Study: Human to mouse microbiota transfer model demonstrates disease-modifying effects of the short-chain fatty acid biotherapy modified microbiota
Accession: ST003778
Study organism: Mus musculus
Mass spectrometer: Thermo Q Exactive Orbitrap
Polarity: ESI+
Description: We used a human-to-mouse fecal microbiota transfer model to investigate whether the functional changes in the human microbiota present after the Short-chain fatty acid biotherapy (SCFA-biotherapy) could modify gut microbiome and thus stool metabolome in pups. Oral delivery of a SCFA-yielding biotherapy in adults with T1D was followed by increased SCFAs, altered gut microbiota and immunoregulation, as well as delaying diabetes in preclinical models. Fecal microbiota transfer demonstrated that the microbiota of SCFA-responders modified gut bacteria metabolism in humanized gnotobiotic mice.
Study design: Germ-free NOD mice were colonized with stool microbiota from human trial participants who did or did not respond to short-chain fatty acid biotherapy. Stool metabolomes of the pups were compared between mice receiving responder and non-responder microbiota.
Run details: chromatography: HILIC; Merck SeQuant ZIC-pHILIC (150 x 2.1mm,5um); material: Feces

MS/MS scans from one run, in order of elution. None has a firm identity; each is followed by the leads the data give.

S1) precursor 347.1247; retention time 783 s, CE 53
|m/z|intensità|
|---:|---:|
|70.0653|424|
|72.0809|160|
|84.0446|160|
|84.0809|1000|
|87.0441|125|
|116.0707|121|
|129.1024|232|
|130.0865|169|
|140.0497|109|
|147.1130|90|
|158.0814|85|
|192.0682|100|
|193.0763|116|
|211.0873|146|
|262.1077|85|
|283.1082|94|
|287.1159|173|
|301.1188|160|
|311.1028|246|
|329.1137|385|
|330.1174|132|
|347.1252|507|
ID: Neutral losses: H2O to 329.1137. Low-mass fragments fit 158.0814 C7H12NO3+, 147.1130 C6H15N2O2+, 130.0865 C6H12NO2+, 129.1024 C6H13N2O+, 116.0707 C5H10NO2+, 87.0441 C4H7O2+, 84.0809 C5H10N+, 84.0446 C4H6NO+, 72.0809 C4H10N+, 70.0653 C4H8N+. Commonly read as 84.0809 (lysine or pipecolate immonium), 84.0446 (glutamate or glutamine fragment), 70.0653 (proline immonium), though other structures fit. No formula scored well. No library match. The spectrum may be mixed.

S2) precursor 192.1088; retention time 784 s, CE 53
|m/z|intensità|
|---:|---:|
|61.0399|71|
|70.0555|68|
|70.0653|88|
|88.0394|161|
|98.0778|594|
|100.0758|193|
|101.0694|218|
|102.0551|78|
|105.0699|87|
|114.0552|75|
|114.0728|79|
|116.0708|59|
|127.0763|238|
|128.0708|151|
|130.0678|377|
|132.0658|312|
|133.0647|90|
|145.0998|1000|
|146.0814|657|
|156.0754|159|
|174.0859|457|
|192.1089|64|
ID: Low-mass fragments fit 146.0814 C6H12NO3+, 132.0658 C5H10NO3+, 116.0708 C5H10NO2+. No formula scored well. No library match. The spectrum may be mixed.

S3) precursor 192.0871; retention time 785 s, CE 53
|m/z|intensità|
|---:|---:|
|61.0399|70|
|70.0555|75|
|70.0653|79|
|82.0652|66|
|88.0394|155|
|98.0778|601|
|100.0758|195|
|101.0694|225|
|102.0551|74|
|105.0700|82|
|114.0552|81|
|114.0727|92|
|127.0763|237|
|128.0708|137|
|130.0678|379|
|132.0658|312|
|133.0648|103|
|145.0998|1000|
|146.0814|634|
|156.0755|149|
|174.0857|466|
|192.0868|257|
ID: C7H14NO5+; most likely C7H13NO5 as [M+H]+. No structure assigned. Some main peaks are unassigned, so the spectrum may be mixed. The spectrum may be mixed.

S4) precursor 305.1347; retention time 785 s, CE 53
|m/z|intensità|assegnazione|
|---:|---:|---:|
|61.0287|53|C2H5O2+|
|70.0653|75|C4H8N+|
|80.0497|89|C5H6N+|
|84.0809|441|C5H10N+|
|107.0605|135|C6H7N2+|
|123.0554|87|C6H7N2O+|
|130.0865|77|C6H12NO2+|
|137.0714|94|C7H9N2O+|
|147.1131|111|C6H15N2O2+|
|149.0712|103|C8H9N2O+|
|161.0714|54|C9H9N2O+|
|163.0871|58|C9H11N2O+|
|179.0822|71|C9H11N2O2+|
|191.0820|167|C10H11N2O2+|
|209.0926|117|C10H13N2O3+ loss of C2H8O4|
|227.1031|391|C10H15N2O4+ loss of C2H6O3|
|228.1060|53||
|233.0928|71|C12H13N2O3+ loss of H8O4|
|251.1033|101|C12H15N2O4+ loss of 3 H2O|
|269.1139|155|C12H17N2O5+ loss of 2 H2O|
|287.1240|323|C12H19N2O6+ loss of H2O|
|305.1346|1000|C12H21N2O7+ precursor|
ID: Likely Deoxyfructosazine, OCC(O)C(O)Cc1cnc(C(O)C(O)C(O)CO)cn1 or a close isomer (C12H20N2O7, [M+H]+).
Ranked candidates for C12H20N2O7 [M+H]+: Deoxyfructosazine, OCC(O)C(O)Cc1cnc(C(O)C(O)C(O)CO)cn1: 12%; OCC(O)C(O)Cc1cncc(C(O)C(O)C(O)CO)n1: 10%; other: 78%

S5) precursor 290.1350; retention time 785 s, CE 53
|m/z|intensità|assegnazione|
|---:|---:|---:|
|68.0497|52|C4H6N+|
|69.0337|120|C4H5O+|
|70.0653|160|C4H8N+|
|72.0809|43|C4H10N+|
|80.0496|64|C5H6N+|
|81.0337|76|C5H5O+|
|84.0446|47|C4H6NO+|
|84.0809|241|C5H10N+|
|86.0602|154|C4H8NO+|
|87.0442|103|C4H7O2+|
|98.0602|78|C5H8NO+|
|116.0709|66|C5H10NO2+|
|128.0824|73|C5H10N3O+|
|130.0866|45|C6H12NO2+|
|134.0603|41|C8H8NO+|
|144.0659|41|C6H10NO3+|
|146.0926|90|C5H12N3O2+|
|166.0614|53||
|254.1050|49||
|272.1158|125||
|273.1462|71||
|290.1349|1000|C11H20N3O6+ precursor|
ID: Tentative composition C11H20N3O6+. This spectrum alone may not be enough to confirm it.
Ranked candidates for C11H19N3O6 [M+H]+: CC(=O)NC(C)C(=O)NC(CO)C(=O)NC(C)C(=O)O (in silico): 16%; other: 84%

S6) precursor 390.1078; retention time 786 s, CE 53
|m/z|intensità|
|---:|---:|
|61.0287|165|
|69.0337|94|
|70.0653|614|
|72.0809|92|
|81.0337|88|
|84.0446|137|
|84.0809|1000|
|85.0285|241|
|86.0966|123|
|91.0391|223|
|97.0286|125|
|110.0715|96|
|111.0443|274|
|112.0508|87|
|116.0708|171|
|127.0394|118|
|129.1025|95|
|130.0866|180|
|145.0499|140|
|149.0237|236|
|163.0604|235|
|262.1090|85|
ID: Low-mass fragments fit 163.0604 C6H11O5+, 145.0499 C6H9O4+, 130.0866 C6H12NO2+, 129.1025 C6H13N2O+, 127.0394 C6H7O3+, 116.0708 C5H10NO2+, 112.0508 C4H6N3O+, 111.0443 C6H7O2+, 110.0715 C5H8N3+, 97.0286 C5H5O2+, 91.0391 C3H7O3+, 86.0966 C5H12N+, 85.0285 C4H5O2+, 84.0809 C5H10N+, 84.0446 C4H6NO+, 81.0337 C5H5O+, 72.0809 C4H10N+, 70.0653 C4H8N+, 69.0337 C4H5O+, 61.0287 C2H5O2+. Commonly read as 163.0604 (hexose oxonium), 84.0809 (lysine or pipecolate immonium), 70.0653 (proline immonium), though other structures fit. Candidate ion formulas, none certain: C13H20N5O7S+ 0.08. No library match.

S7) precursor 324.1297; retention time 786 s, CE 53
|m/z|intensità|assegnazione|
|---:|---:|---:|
|70.0653|81|C4H8N+|
|81.0336|1000|C5H5O+|
|82.0370|81||
|84.0809|166|C5H10N+|
|127.0394|34||
|127.0506|50||
|130.0865|47|C6H12NO2+|
|306.1185|45|C12H20NO8+ loss of H2O|
ID: Tentative composition C12H22NO9+. The spectrum may be mixed.
Ranked candidates for C12H18O9 [M+NH4]+: methyl (2R,3R)-2,3,5-triacetyloxy-4-hydroxypentanoate, COC(=O)C(OC(C)=O)C(OC(C)=O)C(O)COC(C)=O: 14%; other: 86%

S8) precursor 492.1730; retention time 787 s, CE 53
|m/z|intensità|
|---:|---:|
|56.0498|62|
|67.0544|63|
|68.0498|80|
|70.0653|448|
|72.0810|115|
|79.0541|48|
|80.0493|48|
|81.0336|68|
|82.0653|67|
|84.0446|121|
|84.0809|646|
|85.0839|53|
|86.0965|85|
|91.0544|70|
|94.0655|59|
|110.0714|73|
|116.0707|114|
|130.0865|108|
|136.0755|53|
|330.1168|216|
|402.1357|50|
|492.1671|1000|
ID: Low-mass fragments fit 136.0755 C8H10NO+, 130.0865 C6H12NO2+, 116.0707 C5H10NO2+, 110.0714 C5H8N3+, 94.0655 C6H8N+, 91.0544 C7H7+, 86.0965 C5H12N+, 84.0809 C5H10N+, 84.0446 C4H6NO+, 82.0653 C5H8N+, 81.0336 C5H5O+, 80.0493 C5H6N+, 79.0541 C6H7+, 72.0810 C4H10N+, 70.0653 C4H8N+, 68.0498 C4H6N+, 67.0544 C5H7+, 56.0498 C3H6N+. Commonly read as 84.0809 (lysine or pipecolate immonium), 84.0446 (glutamate or glutamine fragment), 70.0653 (proline immonium), though other structures fit. No formula scored well. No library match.

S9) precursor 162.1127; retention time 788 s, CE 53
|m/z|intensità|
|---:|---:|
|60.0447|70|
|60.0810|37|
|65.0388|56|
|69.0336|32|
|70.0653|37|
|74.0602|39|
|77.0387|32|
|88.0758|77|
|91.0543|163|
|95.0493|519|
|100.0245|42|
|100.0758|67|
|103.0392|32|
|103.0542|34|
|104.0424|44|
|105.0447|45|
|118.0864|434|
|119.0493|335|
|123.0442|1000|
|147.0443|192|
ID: Composition C7H16NO3+; not identified further. Some main peaks are unassigned, so the spectrum may be mixed.

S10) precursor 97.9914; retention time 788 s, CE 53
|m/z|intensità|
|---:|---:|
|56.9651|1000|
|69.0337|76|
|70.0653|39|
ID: Reads as inorganic or metal-containing ion.

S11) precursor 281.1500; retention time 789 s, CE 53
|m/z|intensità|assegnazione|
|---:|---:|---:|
|56.0498|62|C3H6N+|
|67.0545|69|C5H7+|
|69.0337|47|C4H5O+|
|70.0653|101|C4H8N+|
|84.0809|1000|C5H10N+|
|85.0843|55||
|86.0602|73|C4H8NO+|
|97.0287|44|C5H5O2+|
|102.0550|43|C4H8NO2+|
|109.0525|115|C6H7NO+•|
|130.0866|334|C6H12NO2+|
|132.0658|296|C5H10NO3+|
|144.0658|64|C6H10NO3+|
|152.0710|328|C8H10NO2+|
|186.0769|83|C8H12NO4+ loss of C6H9N|
|188.0923|88|C8H14NO4+ loss of C6H7N|
|198.0766|42|C9H12NO4+ loss of C5H9N|
|236.1279|42|C13H18NO3+ loss of CH3NO|
|246.0976|144||
|262.1291|138||
|264.1087|215||
|281.1496|571|C14H21N2O4+ precursor|
ID: Tentative composition C14H21N2O4+. This spectrum alone may not be enough to confirm it.
Ranked candidates for C14H20N2O4 [M+H]+: 3-methyl-2-(2-pyridin-3-yloxypropanoylamino)pentanoic acid, CCC(C)C(NC(=O)C(C)Oc1cccnc1)C(=O)O: 12%; other: 88%

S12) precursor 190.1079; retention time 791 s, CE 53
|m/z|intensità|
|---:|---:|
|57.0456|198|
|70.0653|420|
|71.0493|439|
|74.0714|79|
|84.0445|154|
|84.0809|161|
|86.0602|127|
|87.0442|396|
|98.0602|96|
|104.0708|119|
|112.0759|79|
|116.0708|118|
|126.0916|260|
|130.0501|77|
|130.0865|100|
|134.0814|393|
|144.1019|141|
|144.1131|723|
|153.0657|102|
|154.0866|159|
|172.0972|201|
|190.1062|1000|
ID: Neutral losses: CH2O2 + H2O to 126.0916. Low-mass fragments fit 172.0972 C8H14NO3+, 144.1131 C6H14N3O+, 144.1019 C7H14NO2+, 134.0814 C5H12NO3+, 130.0865 C6H12NO2+, 130.0501 C5H8NO3+, 126.0916 C7H12NO+, 116.0708 C5H10NO2+, 112.0759 C6H10NO+, 104.0708 C4H10NO2+, 98.0602 C5H8NO+, 87.0442 C4H7O2+, 86.0602 C4H8NO+, 84.0809 C5H10N+, 84.0445 C4H6NO+, 74.0714 C2H8N3+, 71.0493 C4H7O+, 70.0653 C4H8N+. Commonly read as 84.0809 (lysine or pipecolate immonium), 84.0445 (glutamate or glutamine fragment), 70.0653 (proline immonium), though other structures fit. No formula scored well. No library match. The spectrum may be mixed.

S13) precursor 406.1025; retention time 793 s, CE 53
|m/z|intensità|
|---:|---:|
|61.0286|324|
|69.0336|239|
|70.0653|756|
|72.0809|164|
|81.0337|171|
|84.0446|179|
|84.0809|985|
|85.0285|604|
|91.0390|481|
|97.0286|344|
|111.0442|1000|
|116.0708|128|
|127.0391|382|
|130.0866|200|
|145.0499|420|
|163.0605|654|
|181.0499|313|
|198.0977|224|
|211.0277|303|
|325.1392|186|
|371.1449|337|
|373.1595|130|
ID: Low-mass fragments fit 163.0605 C6H11O5+, 145.0499 C6H9O4+, 130.0866 C6H12NO2+, 127.0391 C6H7O3+, 116.0708 C5H10NO2+, 111.0442 C6H7O2+, 97.0286 C5H5O2+, 91.0390 C3H7O3+, 85.0285 C4H5O2+, 84.0809 C5H10N+, 84.0446 C4H6NO+, 81.0337 C5H5O+, 72.0809 C4H10N+, 70.0653 C4H8N+, 69.0336 C4H5O+, 61.0286 C2H5O2+. Commonly read as 163.0605 (hexose oxonium), 84.0809 (lysine or pipecolate immonium), 84.0446 (glutamate or glutamine fragment), though other structures fit. Candidate ion formulas, none certain: C12H24NO12S+ 0.19; C14H21N3O9P+ 0.09. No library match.

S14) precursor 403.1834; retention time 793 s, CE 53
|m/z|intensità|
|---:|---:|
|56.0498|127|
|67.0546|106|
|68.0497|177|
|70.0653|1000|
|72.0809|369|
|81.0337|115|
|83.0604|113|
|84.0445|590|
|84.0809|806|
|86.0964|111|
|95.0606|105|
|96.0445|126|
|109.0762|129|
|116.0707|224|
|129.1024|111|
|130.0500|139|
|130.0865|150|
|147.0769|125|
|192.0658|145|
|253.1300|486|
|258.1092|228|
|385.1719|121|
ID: Candidate ion formulas, none certain: C16H27N4O8+ 0.67. If right, neutral C16H26N4O8, [M+H]+. Under C16H27N4O8+: main product ions: 385.1719 C16H25N4O7+, 258.1092 C10H16N3O5+, 253.1300 C11H17N4O3+, 192.0658 C10H10NO3+, 147.0769 C5H11N2O3+, 130.0865 C6H12NO2+, 130.0500 C5H8NO3+, 129.1024 C6H13N2O+, 116.0707 C5H10NO2+, 109.0762 C6H9N2+, 96.0445 C5H6NO+, 95.0606 C5H7N2+, 86.0964 C5H12N+, 84.0809 C5H10N+, 84.0445 C4H6NO+, 83.0604 C4H7N2+, 81.0337 C5H5O+, 72.0809 C4H10N+, 70.0653 C4H8N+, 68.0497 C4H6N+, 67.0546 C5H7+, 56.0498 C3H6N+. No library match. The spectrum may be mixed.

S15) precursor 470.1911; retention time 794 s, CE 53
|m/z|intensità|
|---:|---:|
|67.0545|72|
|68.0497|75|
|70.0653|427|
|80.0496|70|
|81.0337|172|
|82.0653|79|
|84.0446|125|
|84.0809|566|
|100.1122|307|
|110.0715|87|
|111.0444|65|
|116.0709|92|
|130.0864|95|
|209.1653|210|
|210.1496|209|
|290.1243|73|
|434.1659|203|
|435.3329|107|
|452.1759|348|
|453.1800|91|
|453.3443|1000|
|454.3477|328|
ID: Low-mass fragments fit 130.0864 C6H12NO2+, 116.0709 C5H10NO2+, 111.0444 C6H7O2+, 110.0715 C5H8N3+, 100.1122 C6H14N+, 84.0809 C5H10N+, 84.0446 C4H6NO+, 82.0653 C5H8N+, 81.0337 C5H5O+, 80.0496 C5H6N+, 70.0653 C4H8N+, 68.0497 C4H6N+, 67.0545 C5H7+. Commonly read as 84.0809 (lysine or pipecolate immonium), 70.0653 (proline immonium), though other structures fit. No formula scored well. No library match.

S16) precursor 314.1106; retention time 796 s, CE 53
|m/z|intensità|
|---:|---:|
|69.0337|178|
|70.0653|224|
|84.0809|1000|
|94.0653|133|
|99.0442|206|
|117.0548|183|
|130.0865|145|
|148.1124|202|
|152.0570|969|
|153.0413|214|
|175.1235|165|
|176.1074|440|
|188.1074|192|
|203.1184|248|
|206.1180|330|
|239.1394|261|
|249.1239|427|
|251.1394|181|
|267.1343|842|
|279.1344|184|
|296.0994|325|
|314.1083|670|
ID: Neutral losses: H2O to 296.0994, C6H10O5 to 152.0570. Low-mass fragments fit 148.1124 C10H14N+, 130.0865 C6H12NO2+, 117.0548 C5H9O3+, 99.0442 C5H7O2+, 94.0653 C6H8N+, 84.0809 C5H10N+, 70.0653 C4H8N+, 69.0337 C4H5O+. Commonly read as 84.0809 (lysine or pipecolate immonium), 70.0653 (proline immonium), though other structures fit. No formula scored well. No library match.

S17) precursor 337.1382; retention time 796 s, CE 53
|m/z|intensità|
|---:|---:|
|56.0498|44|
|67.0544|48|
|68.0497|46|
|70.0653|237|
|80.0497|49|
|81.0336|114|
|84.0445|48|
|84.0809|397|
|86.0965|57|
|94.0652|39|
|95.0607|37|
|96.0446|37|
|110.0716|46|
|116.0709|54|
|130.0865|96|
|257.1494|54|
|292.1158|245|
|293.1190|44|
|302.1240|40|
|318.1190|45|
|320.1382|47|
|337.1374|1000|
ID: Neutral losses: CH3NO to 292.1158. Low-mass fragments fit 130.0865 C6H12NO2+, 116.0709 C5H10NO2+, 110.0716 C5H8N3+, 96.0446 C5H6NO+, 95.0607 C5H7N2+, 94.0652 C6H8N+, 86.0965 C5H12N+, 84.0809 C5H10N+, 84.0445 C4H6NO+, 81.0336 C5H5O+, 80.0497 C5H6N+, 70.0653 C4H8N+, 68.0497 C4H6N+, 67.0544 C5H7+, 56.0498 C3H6N+. Commonly read as 84.0809 (lysine or pipecolate immonium), 70.0653 (proline immonium), though other structures fit. No formula scored well. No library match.

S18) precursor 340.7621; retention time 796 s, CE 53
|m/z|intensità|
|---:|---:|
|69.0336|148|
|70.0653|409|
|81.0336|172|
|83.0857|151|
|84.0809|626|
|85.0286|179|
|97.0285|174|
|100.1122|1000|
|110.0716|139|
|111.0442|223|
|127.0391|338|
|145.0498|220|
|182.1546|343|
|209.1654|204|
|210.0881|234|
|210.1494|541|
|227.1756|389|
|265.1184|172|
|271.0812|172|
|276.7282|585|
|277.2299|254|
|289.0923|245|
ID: Low-mass fragments fit 127.0391 C6H7O3+, 111.0442 C6H7O2+, 110.0716 C5H8N3+, 100.1122 C6H14N+, 97.0285 C5H5O2+, 85.0286 C4H5O2+, 84.0809 C5H10N+, 83.0857 C6H11+, 81.0336 C5H5O+, 70.0653 C4H8N+, 69.0336 C4H5O+. Commonly read as 84.0809 (lysine or pipecolate immonium), 70.0653 (proline immonium), though other structures fit. No formula scored well. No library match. The spectrum may be mixed.

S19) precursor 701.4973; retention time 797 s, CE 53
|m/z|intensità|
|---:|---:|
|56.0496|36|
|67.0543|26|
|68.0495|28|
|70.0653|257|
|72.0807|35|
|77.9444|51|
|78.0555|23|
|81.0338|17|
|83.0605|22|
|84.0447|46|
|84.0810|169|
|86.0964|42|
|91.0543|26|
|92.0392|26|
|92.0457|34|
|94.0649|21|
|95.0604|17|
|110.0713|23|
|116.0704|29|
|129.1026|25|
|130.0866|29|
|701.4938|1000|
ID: Low-mass fragments fit 130.0866 C6H12NO2+, 129.1026 C6H13N2O+, 116.0704 C5H10NO2+, 110.0713 C5H8N3+, 95.0604 C5H7N2+, 94.0649 C6H8N+, 91.0543 C7H7+, 86.0964 C5H12N+, 84.0810 C5H10N+, 84.0447 C4H6NO+, 83.0605 C4H7N2+, 81.0338 C5H5O+, 78.0555 C2H8NO2+, 72.0807 C4H10N+, 70.0653 C4H8N+, 68.0495 C4H6N+, 67.0543 C5H7+, 56.0496 C3H6N+. Commonly read as 86.0964 (leucine or isoleucine immonium), 84.0810 (lysine or pipecolate immonium), 84.0447 (glutamate or glutamine fragment), though other structures fit. No formula scored well. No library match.

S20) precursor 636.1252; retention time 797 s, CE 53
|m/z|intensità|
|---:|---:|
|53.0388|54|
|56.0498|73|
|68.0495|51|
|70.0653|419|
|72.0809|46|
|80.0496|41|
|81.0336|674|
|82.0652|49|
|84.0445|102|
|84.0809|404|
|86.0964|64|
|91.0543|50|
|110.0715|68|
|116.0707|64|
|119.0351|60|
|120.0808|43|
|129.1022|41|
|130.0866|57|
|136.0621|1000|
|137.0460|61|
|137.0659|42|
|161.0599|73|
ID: Low-mass fragments fit 137.0460 C5H5N4O+, 136.0621 C5H6N5+, 130.0866 C6H12NO2+, 119.0351 C5H3N4+, 116.0707 C5H10NO2+, 110.0715 C5H8N3+, 86.0964 C5H12N+, 84.0809 C5H10N+, 84.0445 C4H6NO+, 81.0336 C5H5O+, 70.0653 C4H8N+, 68.0495 C4H6N+, 56.0498 C3H6N+, 53.0388 C4H5+. Commonly read as 136.0621 (protonated adenine), 84.0809 (lysine or pipecolate immonium), 70.0653 (proline immonium), though other structures fit. No formula scored well. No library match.

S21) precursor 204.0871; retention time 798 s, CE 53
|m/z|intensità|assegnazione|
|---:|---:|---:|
|61.0399|165||
|69.0337|151|C4H5O+|
|70.0653|272|C4H8N+|
|84.0445|226|C4H6NO+|
|84.0809|1000|C5H10N+|
|86.0602|280|C4H8NO+|
|96.0445|347|C5H6NO+|
|97.0285|267|C5H5O2+|
|98.0602|190|C5H8NO+|
|126.0551|196|C6H8NO2+ loss of C2H6O3|
|129.1024|594||
|130.0865|274|C6H12NO2+ loss of C2H2O3|
|138.0552|287|C7H8NO2+ loss of CH6O3|
|139.0501|192||
|140.0708|274|C7H10NO2+ loss of CH2O2 + H2O|
|144.0658|485|C6H10NO3+ loss of C2H4O2|
|147.1131|146||
|158.0815|406|C7H12NO3+ loss of CH2O2|
|168.0658|206|C8H10NO3+ loss of 2 H2O|
|186.0760|161|C8H12NO4+ loss of H2O|
|187.0716|213||
|204.0865|227|C8H14NO5+ precursor|
ID: C8H14NO5+; most likely C8H13NO5 as [M+H]+. No structure assigned.
Ranked candidates for C8H13NO5 [M+H]+: N2-Acetyl-aminoadipate, CC(=O)NC(CCCC(=O)O)C(=O)O: 5%; 2-(propanoylamino)pentanedioic acid, CCC(=O)NC(CCC(=O)O)C(=O)O: 4%; CC(=O)NC1C2OCC(O2)C(O)C1O: 4%; other: 87%

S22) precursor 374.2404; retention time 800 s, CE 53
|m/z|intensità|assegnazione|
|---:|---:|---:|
|70.0653|709|C4H8N+|
|72.0809|272|C4H10N+|
|83.0605|171|C4H7N2+|
|84.0445|301|C4H6NO+|
|84.0809|1000|C5H10N+|
|100.1122|113|C6H14N+|
|116.0708|138|C5H10NO2+|
|128.0708|98|C6H10NO2+|
|129.1025|156|C6H13N2O+|
|130.0865|346|C6H12NO2+|
|147.1131|140|C6H15N2O2+|
|182.1294|263|C9H16N3O+|
|182.1539|120|C11H20NO+|
|183.1134|192|C9H15N2O2+|
|210.1491|250|C12H20NO2+|
|242.1022|118|C11H16NO5+|
|258.1092|93|C10H16N3O5+|
|337.2126|134|C16H27N5O3+•|
|355.2234|128||
|356.2282|262||
|357.2141|257|C16H29N4O5+ loss of NH3|
|374.2398|277|C16H32N5O5+ precursor|
ID: Tentatively Gln-Val-Lys, CC(C)C(NC(=O)C(N)CCC(N)=O)C(=O)NC(CCCCN)C(=O)O or a related isomer (C16H31N5O5, [M+H]+).
Ranked candidates for C16H31N5O5 [M+H]+: Gln-Val-Lys, CC(C)C(NC(=O)C(N)CCC(N)=O)C(=O)NC(CCCCN)C(=O)O: 65%; other: 35%
